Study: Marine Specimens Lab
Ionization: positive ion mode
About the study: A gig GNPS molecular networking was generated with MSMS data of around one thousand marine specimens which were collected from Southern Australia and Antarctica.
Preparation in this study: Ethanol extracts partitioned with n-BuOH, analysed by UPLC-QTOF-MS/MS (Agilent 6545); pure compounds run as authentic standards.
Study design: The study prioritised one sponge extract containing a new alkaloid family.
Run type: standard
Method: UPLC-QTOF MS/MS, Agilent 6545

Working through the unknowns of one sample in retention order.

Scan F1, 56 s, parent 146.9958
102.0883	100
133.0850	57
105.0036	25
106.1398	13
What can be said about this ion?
Best ion formula, uncertain: C4H4ClN2O2+. A better scan would help confirm this. Much of the strong signal is not assigned to this ion.

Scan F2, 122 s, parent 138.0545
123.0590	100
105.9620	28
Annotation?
The ion is C7H8NO2+. A better scan would help confirm this. Much of the strong signal is not assigned to this ion.

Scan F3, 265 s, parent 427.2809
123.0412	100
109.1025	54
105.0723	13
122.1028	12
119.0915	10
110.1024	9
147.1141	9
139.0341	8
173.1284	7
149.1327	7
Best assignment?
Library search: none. No confident formula. Small ions: 149.1327 C11H17+, 109.1025 C8H13+.

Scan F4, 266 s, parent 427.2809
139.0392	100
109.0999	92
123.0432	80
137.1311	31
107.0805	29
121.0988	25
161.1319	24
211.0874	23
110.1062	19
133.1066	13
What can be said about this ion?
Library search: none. No confident formula. Small ions: 107.0805 C3H11N2O2+.
